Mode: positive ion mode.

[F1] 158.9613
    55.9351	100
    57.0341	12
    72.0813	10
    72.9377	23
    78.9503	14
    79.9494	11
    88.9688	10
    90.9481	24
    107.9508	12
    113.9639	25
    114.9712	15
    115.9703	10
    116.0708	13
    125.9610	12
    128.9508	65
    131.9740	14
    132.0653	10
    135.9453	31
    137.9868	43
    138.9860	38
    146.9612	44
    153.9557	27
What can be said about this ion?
Reads as inorganic or metal-containing ion. (p = 0.80). Elutes at 147 s.

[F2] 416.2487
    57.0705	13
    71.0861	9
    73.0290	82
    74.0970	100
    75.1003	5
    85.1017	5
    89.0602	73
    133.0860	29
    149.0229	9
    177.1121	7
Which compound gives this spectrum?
Tentative composition C17H38NO10+. (p = 0.52). Elutes at 147 s.
Peak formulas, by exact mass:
  177.1121 C8H17O4+
  149.0229 C8H5O3+
  89.0602 C4H9O2+
  85.1017 C6H13+
  73.0290 C3H5O2+
  71.0861 C5H11+
  57.0705 C4H9+

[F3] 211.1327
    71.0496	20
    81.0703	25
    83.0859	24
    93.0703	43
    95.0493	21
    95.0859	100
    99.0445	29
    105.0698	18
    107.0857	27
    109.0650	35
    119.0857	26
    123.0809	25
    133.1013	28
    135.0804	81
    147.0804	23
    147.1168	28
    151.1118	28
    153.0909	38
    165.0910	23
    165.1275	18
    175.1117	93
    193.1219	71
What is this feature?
Likely formula C12H18O3 ([M+H]+, ion C12H19O3+). (p = 0.79). Elutes at 148 s.
Peak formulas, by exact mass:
  193.1219 C12H17O2+
  175.1117 C12H15O+
  165.1275 C11H17O+
  165.0910 C10H13O2+
  153.0909 C9H13O2+
  151.1118 C10H15O+
  135.0804 C9H11O+
  123.0809 C8H11O+
  119.0857 C9H11+
  109.0650 C7H9O+
  107.0857 C8H11+
  105.0698 C8H9+
  99.0445 C5H7O2+
  95.0859 C7H11+
  95.0493 C6H7O+
  93.0703 C7H9+
  83.0859 C6H11+
  81.0703 C6H9+
  71.0496 C4H7O+

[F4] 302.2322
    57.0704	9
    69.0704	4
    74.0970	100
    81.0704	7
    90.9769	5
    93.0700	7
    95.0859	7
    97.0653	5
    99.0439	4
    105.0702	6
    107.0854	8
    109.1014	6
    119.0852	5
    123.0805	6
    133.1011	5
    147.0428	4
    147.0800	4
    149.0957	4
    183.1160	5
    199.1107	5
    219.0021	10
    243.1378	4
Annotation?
Tentative composition C16H32NO4+. (p = 0.68). Elutes at 148 s.
Peak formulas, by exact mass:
  123.0805 C8H11O+
  119.0852 C9H11+
  109.1014 C8H13+
  107.0854 C8H11+
  105.0702 C8H9+
  99.0439 C5H7O2+
  97.0653 C6H9O+
  95.0859 C7H11+
  93.0700 C7H9+
  81.0704 C6H9+
  74.0970 C4H12N+
  69.0704 C5H9+
  57.0704 C4H9+

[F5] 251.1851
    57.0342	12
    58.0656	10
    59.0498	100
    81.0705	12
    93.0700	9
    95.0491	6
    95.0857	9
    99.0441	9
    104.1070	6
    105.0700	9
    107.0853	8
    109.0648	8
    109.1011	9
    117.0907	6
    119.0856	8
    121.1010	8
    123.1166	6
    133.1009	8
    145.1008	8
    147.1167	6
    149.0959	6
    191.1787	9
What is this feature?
Likely formula C12H26O5 ([M+H]+, ion C12H27O5+). (p = 0.76). Elutes at 150 s.
Candidates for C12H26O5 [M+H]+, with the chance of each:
  Tetrapropylene glycol, CC(O)COC(C)COC(C)COC(C)CO (0.38)
  CC(O)COC(C)COCC(C)OCC(C)O (0.06)
  other (0.56)
Peak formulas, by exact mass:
  119.0856 C9H11+
  117.0907 C6H13O2+
  109.1011 C8H13+
  109.0648 C7H9O+
  107.0853 C8H11+
  105.0700 C8H9+
  99.0441 C5H7O2+
  95.0857 C7H11+
  95.0491 C6H7O+
  93.0700 C7H9+
  81.0705 C6H9+
  59.0498 C3H7O+
  57.0342 C3H5O+

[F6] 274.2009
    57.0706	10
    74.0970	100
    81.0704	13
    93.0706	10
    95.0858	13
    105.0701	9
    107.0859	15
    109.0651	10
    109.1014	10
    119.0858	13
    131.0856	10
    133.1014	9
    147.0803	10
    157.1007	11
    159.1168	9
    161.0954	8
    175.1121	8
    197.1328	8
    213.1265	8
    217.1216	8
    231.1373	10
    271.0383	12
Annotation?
Tentative composition C14H28NO4+. (p = 0.65). Elutes at 151 s.
Peak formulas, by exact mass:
  175.1121 C12H15O+
  161.0954 C11H13O+
  119.0858 C9H11+
  109.1014 C8H13+
  109.0651 C7H9O+
  107.0859 C8H11+
  105.0701 C8H9+
  95.0858 C7H11+
  93.0706 C7H9+
  81.0704 C6H9+
  74.0970 C4H12N+
  57.0706 C4H9+

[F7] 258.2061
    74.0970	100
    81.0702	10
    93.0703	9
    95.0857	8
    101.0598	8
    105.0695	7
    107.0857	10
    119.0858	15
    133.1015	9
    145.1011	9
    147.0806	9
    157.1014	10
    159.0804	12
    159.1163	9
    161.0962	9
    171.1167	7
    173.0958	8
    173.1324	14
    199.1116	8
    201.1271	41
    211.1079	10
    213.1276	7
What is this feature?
Tentative composition C14H28NO3+. (p = 0.77). Elutes at 151 s.
Peak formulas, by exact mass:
  119.0858 C9H11+
  107.0857 C8H11+
  105.0695 C8H9+
  101.0598 C5H9O2+
  95.0857 C7H11+
  93.0703 C7H9+
  81.0702 C6H9+

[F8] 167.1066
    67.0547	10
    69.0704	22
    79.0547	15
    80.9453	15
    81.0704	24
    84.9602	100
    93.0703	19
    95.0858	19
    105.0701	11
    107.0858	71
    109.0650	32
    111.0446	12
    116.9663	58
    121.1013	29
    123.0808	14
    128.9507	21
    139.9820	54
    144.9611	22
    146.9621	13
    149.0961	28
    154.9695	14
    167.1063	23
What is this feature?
Likely formula C10H14O2 ([M+H]+, ion C10H15O2+). Elutes at 152 s.

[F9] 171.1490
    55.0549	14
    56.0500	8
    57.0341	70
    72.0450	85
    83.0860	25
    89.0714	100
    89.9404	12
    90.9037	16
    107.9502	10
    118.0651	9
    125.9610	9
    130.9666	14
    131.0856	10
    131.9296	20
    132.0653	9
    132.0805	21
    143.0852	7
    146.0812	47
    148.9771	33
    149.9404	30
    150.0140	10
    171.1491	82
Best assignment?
Likely formula C9H18N2O ([M+H]+, ion C9H19N2O+). (p = 0.81). Elutes at 155 s.
Peak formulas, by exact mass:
  171.1491 precursor
  89.0714 C3H9N2O+
  83.0860 C6H11+
  72.0450 C3H6NO+
  57.0341 C3H5O+
  56.0500 C3H6N+
  55.0549 C4H7+

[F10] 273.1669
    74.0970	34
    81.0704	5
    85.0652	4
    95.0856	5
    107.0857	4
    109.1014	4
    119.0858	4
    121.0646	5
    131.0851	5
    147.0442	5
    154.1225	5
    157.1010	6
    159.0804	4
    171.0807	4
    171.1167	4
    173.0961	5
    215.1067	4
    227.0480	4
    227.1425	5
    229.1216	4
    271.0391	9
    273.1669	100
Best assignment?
Composition C12H26NaO5+; not identified further. Another ion of the same compound would help confirm this. Elutes at 156 s.

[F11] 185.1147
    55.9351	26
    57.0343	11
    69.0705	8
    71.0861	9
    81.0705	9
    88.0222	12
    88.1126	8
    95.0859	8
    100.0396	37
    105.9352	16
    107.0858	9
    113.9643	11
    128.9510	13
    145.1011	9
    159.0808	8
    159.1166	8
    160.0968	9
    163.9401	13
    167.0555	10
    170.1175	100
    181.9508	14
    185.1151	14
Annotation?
Reads as inorganic or metal-containing ion. This scan alone may not settle the call. (p = 0.78). Elutes at 158 s.

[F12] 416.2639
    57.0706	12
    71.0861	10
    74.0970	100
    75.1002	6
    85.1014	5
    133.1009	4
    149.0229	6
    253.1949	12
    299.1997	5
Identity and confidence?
Tentative formulas, best first: C21H38NO7+ 0.61. Assuming C21H38NO7+: main product ions: 253.1949 C19H25+, 149.0229 C8H5O3+, 85.1014 C6H13+, 71.0861 C5H11+, 57.0706 C4H9+. Elutes at 158 s.

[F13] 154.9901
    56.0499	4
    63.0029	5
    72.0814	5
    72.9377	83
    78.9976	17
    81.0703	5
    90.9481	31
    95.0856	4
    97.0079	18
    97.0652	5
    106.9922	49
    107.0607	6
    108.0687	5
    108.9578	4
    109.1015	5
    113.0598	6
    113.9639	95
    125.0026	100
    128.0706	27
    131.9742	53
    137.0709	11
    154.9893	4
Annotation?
Likely iron adduct ion: FeC4H7N2O+. (p = 0.90). Elutes at 159 s.

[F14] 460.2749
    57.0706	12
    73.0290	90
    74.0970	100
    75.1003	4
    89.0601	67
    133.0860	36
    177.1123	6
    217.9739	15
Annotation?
Composition C19H42NO11+; not identified further. Likely class: Carboxylic acids and derivatives. This scan alone may not settle the call. (p = 0.95). Elutes at 161 s.
Peak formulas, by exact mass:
  177.1123 C8H17O4+
  89.0601 C4H9O2+
  73.0290 C3H5O2+
  57.0706 C4H9+

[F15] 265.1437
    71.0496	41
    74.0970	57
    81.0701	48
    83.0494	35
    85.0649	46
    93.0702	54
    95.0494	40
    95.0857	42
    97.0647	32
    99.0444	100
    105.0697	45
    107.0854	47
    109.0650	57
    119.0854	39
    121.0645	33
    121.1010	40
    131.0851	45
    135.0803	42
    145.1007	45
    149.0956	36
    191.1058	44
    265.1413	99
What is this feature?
Neutral losses: C6H10O4 to 119.0854. By mass alone: 135.0803 C9H11O+, 121.0645 C8H9O+, 119.0854 C9H11+, 109.0650 C7H9O+, 107.0854 C8H11+, 105.0697 C8H9+, 99.0444 C5H7O2+, 97.0647 C6H9O+, 95.0857 C7H11+, 95.0494 C6H7O+, 93.0702 C7H9+, 85.0649 C5H9O+, 83.0494 C5H7O+, 81.0701 C6H9+, 71.0496 C4H7O+. Elutes at 162 s.

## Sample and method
Source given for the study: environmental samples
Acquired on: Q Exactive HF
Preparation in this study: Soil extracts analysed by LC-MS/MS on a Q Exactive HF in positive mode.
Study design: Non-targeted LC-MS/MS profiling of the soil metabolome from a forest, sampled. The runs are soil samples with blanks and pooled QC; no treatment groups are defined.
Setting: forest
Material: forest soil
Method: positive mode LC-MS/MS, Q Exactive HF
Title: Tuebingen Forest Soil Meta-Metabolome
